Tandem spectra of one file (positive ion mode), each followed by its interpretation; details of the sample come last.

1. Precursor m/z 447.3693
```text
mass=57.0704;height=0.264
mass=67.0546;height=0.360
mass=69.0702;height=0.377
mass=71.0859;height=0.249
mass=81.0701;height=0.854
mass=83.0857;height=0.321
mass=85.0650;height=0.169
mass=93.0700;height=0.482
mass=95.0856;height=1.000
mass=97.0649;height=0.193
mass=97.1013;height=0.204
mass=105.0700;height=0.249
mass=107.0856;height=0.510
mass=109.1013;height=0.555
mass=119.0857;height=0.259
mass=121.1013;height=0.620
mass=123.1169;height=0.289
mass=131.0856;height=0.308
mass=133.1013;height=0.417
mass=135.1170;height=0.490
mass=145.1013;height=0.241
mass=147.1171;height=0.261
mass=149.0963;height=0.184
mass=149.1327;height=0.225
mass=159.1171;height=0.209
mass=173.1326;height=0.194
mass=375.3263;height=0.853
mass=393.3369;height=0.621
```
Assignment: C25H51O6+; most likely C25H50O6 as [M+H]+. No structure assigned. It comes off at 240 s.
Fragment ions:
393.3369 C25H45O3+ (3 H2O lost)
375.3263 C25H43O2+ (H8O4 lost)
173.1326 C13H17+
149.1327 C11H17+
149.0963 C10H13O+
131.0856 C10H11+
123.1169 C9H15+
119.0857 C9H11+
109.1013 C8H13+
107.0856 C8H11+
105.0700 C8H9+
97.1013 C7H13+
97.0649 C6H9O+
95.0856 C7H11+
93.0700 C7H9+
85.0650 C5H9O+
83.0857 C6H11+
81.0701 C6H9+
71.0859 C5H11+
69.0702 C5H9+
67.0546 C5H7+
57.0704 C4H9+

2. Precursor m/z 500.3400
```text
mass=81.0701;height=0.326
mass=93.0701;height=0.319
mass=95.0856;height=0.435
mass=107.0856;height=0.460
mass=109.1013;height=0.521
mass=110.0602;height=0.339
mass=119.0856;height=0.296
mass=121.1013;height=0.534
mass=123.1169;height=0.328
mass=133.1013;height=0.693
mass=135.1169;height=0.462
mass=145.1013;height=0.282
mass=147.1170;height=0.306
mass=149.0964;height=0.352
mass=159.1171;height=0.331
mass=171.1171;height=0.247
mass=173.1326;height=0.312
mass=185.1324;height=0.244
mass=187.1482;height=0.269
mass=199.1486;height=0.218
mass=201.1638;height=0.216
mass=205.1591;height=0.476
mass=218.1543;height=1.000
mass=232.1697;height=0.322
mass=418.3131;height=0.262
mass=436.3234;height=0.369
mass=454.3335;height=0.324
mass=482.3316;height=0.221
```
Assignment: Tentative composition C27H50NO5S+. It comes off at 243 s.
Fragment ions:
482.3316 C27H48NO4S+ (H2O lost)
454.3335 C26H48NO3S+ (CH2O2 lost)
436.3234 C26H46NO2S+ (CH2O2 + H2O lost)
418.3131 C26H44NOS+ (CH6O4 lost)
232.1697 C15H22NO+
218.1543 C14H20NO+
205.1591 C14H21O+
201.1638 C15H21+
199.1486 C15H19+
187.1482 C14H19+
185.1324 C14H17+
173.1326 C13H17+
171.1171 C13H15+
149.0964 C10H13O+
123.1169 C9H15+
119.0856 C9H11+
110.0602 C6H8NO+
109.1013 C8H13+
107.0856 C8H11+
95.0856 C7H11+
93.0701 C7H9+
81.0701 C6H9+

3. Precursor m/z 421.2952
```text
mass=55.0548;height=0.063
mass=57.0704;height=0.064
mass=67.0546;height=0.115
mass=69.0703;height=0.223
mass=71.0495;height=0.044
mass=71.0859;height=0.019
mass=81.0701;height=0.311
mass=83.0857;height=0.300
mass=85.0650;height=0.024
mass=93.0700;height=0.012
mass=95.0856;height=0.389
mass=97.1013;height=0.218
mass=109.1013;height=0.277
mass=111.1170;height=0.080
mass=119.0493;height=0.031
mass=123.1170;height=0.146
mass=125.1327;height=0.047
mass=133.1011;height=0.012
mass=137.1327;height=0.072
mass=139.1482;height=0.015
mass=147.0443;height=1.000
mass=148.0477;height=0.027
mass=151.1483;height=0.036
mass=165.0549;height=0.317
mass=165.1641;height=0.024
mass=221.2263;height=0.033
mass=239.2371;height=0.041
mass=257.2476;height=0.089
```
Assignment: Tentatively O=C(C=Cc1ccc(O)cc1)OC(CCCCCCO)CCCCCCCCCO or a related isomer (C25H40O5, [M+H]+). It comes off at 243 s.
Fragment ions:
257.2476 C16H33O2+ (C9H8O3 lost)
239.2371 C16H31O+ (C9H10O4 lost)
165.0549 C9H9O3+
147.0443 C9H7O2+
137.1327 C10H17+
125.1327 C9H17+
123.1170 C9H15+
111.1170 C8H15+
109.1013 C8H13+
97.1013 C7H13+
95.0856 C7H11+
83.0857 C6H11+
81.0701 C6H9+
71.0495 C4H7O+
69.0703 C5H9+
67.0546 C5H7+
57.0704 C4H9+
55.0548 C4H7+
Structure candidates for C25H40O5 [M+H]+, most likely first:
O=C(C=Cc1ccc(O)cc1)OC(CCCCCCO)CCCCCCCCCO 32%
something else 68%

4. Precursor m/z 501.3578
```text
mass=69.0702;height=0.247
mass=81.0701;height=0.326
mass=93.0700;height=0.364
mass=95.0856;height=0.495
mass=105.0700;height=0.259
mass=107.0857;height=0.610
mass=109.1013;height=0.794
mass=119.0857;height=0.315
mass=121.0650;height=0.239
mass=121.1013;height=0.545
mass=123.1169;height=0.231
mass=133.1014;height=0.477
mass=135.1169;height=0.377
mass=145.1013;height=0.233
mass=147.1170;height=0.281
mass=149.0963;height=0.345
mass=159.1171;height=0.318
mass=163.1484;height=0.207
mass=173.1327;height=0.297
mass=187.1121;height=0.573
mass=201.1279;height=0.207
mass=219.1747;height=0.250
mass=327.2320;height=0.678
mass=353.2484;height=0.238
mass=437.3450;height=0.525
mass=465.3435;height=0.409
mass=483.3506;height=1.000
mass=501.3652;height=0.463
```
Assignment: C31H49O5+; most likely C31H48O5 as [M+H]+. No structure assigned. It comes off at 239 s.
Fragment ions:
353.2484 C24H33O2+ (C7H16O3 lost)
327.2320 C22H31O2+ (C9H18O3 lost)
219.1747 C15H23O+
201.1279 C14H17O+
187.1121 C13H15O+
173.1327 C13H17+
163.1484 C12H19+
149.0963 C10H13O+
123.1169 C9H15+
121.0650 C8H9O+
119.0857 C9H11+
109.1013 C8H13+
107.0857 C8H11+
105.0700 C8H9+
95.0856 C7H11+
93.0700 C7H9+
81.0701 C6H9+
69.0702 C5H9+

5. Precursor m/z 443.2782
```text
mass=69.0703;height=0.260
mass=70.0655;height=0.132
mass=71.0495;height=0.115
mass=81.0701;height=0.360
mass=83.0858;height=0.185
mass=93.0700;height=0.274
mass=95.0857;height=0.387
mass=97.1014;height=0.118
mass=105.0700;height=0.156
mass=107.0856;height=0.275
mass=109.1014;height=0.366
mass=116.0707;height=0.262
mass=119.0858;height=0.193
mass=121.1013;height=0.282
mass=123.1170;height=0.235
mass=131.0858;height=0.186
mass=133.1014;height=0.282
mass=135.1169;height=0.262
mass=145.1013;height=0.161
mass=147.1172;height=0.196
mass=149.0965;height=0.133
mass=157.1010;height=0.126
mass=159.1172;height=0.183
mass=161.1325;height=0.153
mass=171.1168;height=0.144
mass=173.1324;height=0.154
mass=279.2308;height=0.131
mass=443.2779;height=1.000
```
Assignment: Small ions: 173.1324 C13H17+, 171.1168 C13H15+, 161.1325 C12H17+, 157.1010 C12H13+, 149.0965 C10H13O+, 131.0858 C10H11+, 123.1170 C9H15+, 119.0858 C9H11+, 116.0707 C5H10NO2+, 109.1014 C8H13+, 107.0856 C8H11+, 105.0700 C8H9+, 97.1014 C7H13+, 95.0857 C7H11+, 93.0700 C7H9+, 83.0858 C6H11+, 81.0701 C6H9+, 71.0495 C4H7O+, 70.0655 C4H8N+, 69.0703 C5H9+. Commonly read as 70.0655 (proline immonium), though other structures fit. It comes off at 242 s.

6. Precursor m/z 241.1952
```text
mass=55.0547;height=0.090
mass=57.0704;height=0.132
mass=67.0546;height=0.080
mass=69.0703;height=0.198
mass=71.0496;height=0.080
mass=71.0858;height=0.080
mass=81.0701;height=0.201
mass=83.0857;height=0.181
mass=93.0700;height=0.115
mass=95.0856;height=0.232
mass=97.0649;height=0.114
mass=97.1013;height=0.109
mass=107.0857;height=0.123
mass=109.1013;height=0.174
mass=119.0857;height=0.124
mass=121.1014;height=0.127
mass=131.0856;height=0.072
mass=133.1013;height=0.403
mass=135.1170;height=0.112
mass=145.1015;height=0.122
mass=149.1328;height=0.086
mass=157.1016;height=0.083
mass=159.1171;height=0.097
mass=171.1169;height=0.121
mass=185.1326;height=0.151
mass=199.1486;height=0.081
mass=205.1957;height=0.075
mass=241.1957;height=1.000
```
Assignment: Tentative composition C18H25+. It comes off at 244 s.
Fragment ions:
241.1957 C18H25+ precursor
199.1486 C15H19+ (C3H6 lost)
185.1326 C14H17+ (C4H8 lost)
171.1169 C13H15+ (C5H10 lost)
157.1016 C12H13+ (C6H12 lost)
149.1328 C11H17+ (C7H8 lost)
131.0856 C10H11+ (C8H14 lost)
119.0857 C9H11+ (C9H14 lost)
109.1013 C8H13+ (C10H12 lost)
107.0857 C8H11+ (C10H14 lost)
97.1013 C7H13+ (C11H12 lost)
95.0856 C7H11+ (C11H14 lost)
93.0700 C7H9+ (C11H16 lost)
83.0857 C6H11+ (C12H14 lost)
81.0701 C6H9+ (C12H16 lost)
71.0858 C5H11+ (C13H14 lost)
69.0703 C5H9+ (C13H16 lost)
67.0546 C5H7+ (C13H18 lost)
57.0704 C4H9+ (C14H16 lost)
55.0547 C4H7+ (C14H18 lost)

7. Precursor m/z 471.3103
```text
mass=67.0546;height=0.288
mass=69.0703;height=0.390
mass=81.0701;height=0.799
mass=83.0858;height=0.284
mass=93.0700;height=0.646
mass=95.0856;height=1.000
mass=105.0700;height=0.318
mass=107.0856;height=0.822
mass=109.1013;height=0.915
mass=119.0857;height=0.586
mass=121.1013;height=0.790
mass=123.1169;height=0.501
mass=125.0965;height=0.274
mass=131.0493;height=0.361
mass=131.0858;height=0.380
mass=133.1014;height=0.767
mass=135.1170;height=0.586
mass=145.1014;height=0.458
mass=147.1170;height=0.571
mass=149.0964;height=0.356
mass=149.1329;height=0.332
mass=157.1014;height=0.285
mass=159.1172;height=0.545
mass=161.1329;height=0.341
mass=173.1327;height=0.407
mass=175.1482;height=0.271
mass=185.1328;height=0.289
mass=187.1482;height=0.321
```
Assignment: C27H44NaO5+; most likely C27H44O5 as [M+Na]+. No structure assigned. This ion alone may not settle the call. It comes off at 243 s.
Fragment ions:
187.1482 C14H19+
185.1328 C14H17+
175.1482 C13H19+
173.1327 C13H17+
161.1329 C12H17+
157.1014 C12H13+
149.1329 C11H17+
149.0964 C10H13O+
131.0858 C10H11+
131.0493 C9H7O+
125.0965 C8H13O+
123.1169 C9H15+
119.0857 C9H11+
109.1013 C8H13+
107.0856 C8H11+
105.0700 C8H9+
95.0856 C7H11+
93.0700 C7H9+
83.0858 C6H11+
81.0701 C6H9+
69.0703 C5H9+
67.0546 C5H7+

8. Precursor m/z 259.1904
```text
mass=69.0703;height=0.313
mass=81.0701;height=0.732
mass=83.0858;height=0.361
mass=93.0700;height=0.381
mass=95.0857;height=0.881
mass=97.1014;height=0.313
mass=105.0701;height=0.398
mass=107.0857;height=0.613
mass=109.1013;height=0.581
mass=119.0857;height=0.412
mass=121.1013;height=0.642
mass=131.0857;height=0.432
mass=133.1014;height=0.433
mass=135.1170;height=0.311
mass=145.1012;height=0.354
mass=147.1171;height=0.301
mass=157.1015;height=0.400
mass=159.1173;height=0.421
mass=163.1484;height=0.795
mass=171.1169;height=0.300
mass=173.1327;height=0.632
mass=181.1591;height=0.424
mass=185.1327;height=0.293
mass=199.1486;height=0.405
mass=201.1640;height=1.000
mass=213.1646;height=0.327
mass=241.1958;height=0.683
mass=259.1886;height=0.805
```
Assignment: C14H27O4+; most likely C14H26O4 as [M+H]+. No structure assigned. It comes off at 243 s.
Fragment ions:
259.1886 C14H27O4+ precursor
181.1591 C12H21O+ (C2H6O3 lost)
173.1327 C13H17+ (CH10O4 lost)
171.1169 C13H15+ (CH12O4 lost)
163.1484 C12H19+ (C2H8O4 lost)
157.1015 C12H13+ (C2H14O4 lost)
131.0857 C10H11+ (C4H16O4 lost)
119.0857 C9H11+ (C5H16O4 lost)
109.1013 C8H13+ (C6H14O4 lost)
107.0857 C8H11+ (C6H16O4 lost)
105.0701 C8H9+ (C6H18O4 lost)
97.1014 C7H13+ (C7H14O4 lost)
95.0857 C7H11+ (C7H16O4 lost)
93.0700 C7H9+ (C7H18O4 lost)
83.0858 C6H11+ (C8H16O4 lost)
81.0701 C6H9+ (C8H18O4 lost)
69.0703 C5H9+ (C9H18O4 lost)
Structure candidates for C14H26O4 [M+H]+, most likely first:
12-acetyloxydodecanoic acid, CC(=O)OCCCCCCCCCCCC(=O)O 20%
something else 80%

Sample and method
Source given for the study: environmental samples
Acquired on: Q Exactive
Preparation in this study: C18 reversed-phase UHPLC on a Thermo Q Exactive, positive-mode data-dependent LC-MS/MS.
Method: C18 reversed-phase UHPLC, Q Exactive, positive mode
Data set: EMP 500 Metabolomics
